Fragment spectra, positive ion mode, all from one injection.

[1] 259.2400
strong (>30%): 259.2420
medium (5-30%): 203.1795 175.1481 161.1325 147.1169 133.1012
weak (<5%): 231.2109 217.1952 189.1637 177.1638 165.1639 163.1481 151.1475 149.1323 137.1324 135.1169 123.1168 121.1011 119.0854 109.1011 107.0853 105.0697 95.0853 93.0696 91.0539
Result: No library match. No confident formula. Low-mass fragments fit 149.1323 C11H17+, 123.1168 C9H15+, 121.1011 C9H13+, 119.0854 C9H11+, 109.1011 C8H13+, 107.0853 C8H11+, 105.0697 C8H9+, 95.0853 C7H11+, 93.0696 C7H9+. RT 1718 s.

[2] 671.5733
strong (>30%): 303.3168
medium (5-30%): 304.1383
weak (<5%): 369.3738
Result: Ion formula C45H76NaO2+; adduct and structure open. This scan alone may not settle the call. Much of the strong signal is not assigned to this ion. RT 1712 s.

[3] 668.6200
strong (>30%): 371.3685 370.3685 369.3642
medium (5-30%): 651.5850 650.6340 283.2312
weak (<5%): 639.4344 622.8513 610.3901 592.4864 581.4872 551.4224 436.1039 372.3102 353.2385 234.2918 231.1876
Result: Tentative composition C41H82NO5+. This scan alone may not settle the call. RT 1715 s.

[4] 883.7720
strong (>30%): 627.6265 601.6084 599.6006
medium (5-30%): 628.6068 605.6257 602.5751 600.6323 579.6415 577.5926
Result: Ion formula C55H104NaO6+; adduct and structure open. This scan alone may not settle the call. RT 1731 s.

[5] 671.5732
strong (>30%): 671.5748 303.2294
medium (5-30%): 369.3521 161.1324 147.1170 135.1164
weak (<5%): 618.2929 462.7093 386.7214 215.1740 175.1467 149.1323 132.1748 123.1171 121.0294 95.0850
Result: Tentatively the lipid CE 18:2 (C45H76O2, [M+Na]+). RT 1729 s.
Annotated peaks: 671.5748 = C45H76NaO2+ (precursor); 369.3521 = C27H45+; 303.2294 = C18H32NaO2+; 161.1324 = C12H17+; 149.1323 = C11H17+; 147.1170 = C11H15+; 135.1164 = C10H15+

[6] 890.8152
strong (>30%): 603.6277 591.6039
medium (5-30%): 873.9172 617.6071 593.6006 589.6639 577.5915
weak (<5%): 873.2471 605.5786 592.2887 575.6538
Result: Ion formula C56H108NO6+; adduct and structure open. This scan alone may not settle the call. RT 1717 s.

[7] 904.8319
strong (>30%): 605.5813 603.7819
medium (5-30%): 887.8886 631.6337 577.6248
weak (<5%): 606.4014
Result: Tentative composition C57H110NO6+. RT 1726 s.

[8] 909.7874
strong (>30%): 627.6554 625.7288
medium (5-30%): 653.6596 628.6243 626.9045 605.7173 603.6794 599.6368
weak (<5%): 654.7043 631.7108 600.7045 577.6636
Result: Ion formula C57H106NaO6+; adduct and structure open. This scan alone may not settle the call. RT 1727 s.

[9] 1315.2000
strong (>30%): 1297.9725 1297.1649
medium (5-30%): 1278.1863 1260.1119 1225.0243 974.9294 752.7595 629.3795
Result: Tentative composition C90H156NO4+. This ion alone may not settle the call. RT 1716 s.

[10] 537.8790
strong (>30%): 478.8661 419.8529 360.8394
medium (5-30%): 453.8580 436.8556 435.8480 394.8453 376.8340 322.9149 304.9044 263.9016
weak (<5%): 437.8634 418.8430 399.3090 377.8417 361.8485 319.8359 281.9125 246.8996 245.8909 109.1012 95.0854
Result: Likely inorganic or metal-containing ion. RT 1710 s.

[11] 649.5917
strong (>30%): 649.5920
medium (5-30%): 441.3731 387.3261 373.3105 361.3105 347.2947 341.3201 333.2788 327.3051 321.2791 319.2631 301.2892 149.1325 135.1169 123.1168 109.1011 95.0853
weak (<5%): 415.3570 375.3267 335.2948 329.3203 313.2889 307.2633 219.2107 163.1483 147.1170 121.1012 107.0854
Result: Tentative composition C45H77O2+. RT 1720 s.
Annotated peaks: 649.5920 = C45H77O2+ (precursor); 441.3731 = C30H49O2+; 415.3570 = C28H47O2+; 387.3261 = C26H43O2+; 375.3267 = C25H43O2+; 373.3105 = C25H41O2+; 361.3105 = C24H41O2+; 347.2947 = C23H39O2+; 341.3201 = C25H41+; 335.2948 = C22H39O2+; 333.2788 = C22H37O2+; 329.3203 = C24H41+; 327.3051 = C24H39+; 321.2791 = C21H37O2+; 319.2631 = C21H35O2+; 313.2889 = C23H37+; 307.2633 = C20H35O2+; 301.2892 = C22H37+; 219.2107 = C16H27+; 163.1483 = C12H19+; 149.1325 = C11H17+; 147.1170 = C11H15+; 135.1169 = C10H15+; 123.1168 = C9H15+; 121.1012 = C9H13+; 109.1011 = C8H13+; 107.0854 = C8H11+; 95.0853 = C7H11+

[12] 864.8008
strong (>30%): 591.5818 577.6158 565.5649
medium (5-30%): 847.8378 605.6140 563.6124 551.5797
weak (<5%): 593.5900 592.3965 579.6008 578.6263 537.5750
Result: Ion formula C54H106NO6+; adduct and structure open. This scan alone may not settle the call. RT 1710 s.

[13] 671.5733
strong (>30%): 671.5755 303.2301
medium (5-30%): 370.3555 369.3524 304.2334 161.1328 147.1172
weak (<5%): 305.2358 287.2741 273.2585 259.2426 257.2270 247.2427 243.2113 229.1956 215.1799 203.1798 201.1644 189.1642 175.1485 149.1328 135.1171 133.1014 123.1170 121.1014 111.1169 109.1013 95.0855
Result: Tentatively the lipid CE 18:2 (C45H76O2, [M+Na]+). RT 1712 s.
Annotated peaks: 671.5755 = C45H76NaO2+ (precursor); 369.3524 = C27H45+; 303.2301 = C18H32NaO2+; 175.1485 = C13H19+; 161.1328 = C12H17+; 149.1328 = C11H17+; 147.1172 = C11H15+; 135.1171 = C10H15+

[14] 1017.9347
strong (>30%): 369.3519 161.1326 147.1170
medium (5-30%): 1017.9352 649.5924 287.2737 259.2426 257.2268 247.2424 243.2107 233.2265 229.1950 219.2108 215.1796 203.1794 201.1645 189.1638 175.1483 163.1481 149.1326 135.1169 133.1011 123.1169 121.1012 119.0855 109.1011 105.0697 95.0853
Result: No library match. No confident formula. Low-mass fragments fit 163.1481 C12H19+, 161.1326 C12H17+, 149.1326 C11H17+, 147.1170 C11H15+, 135.1169 C10H15+, 133.1011 C10H13+, 123.1169 C9H15+, 121.1012 C9H13+, 119.0855 C9H11+, 109.1011 C8H13+, 105.0697 C8H9+, 95.0853 C7H11+. RT 1717 s.

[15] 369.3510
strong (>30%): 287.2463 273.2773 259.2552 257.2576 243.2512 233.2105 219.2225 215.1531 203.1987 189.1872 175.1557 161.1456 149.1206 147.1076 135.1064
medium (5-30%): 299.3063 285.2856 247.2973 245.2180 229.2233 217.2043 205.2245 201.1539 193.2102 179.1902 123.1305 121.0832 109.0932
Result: Ion formula C27H45+; adduct and structure open. This scan alone may not settle the call. Much of the strong signal is not assigned to this ion. RT 1731 s.

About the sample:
Organism or sample type: Homo sapiens
Acquired on: LTQ Velos ETD
Sample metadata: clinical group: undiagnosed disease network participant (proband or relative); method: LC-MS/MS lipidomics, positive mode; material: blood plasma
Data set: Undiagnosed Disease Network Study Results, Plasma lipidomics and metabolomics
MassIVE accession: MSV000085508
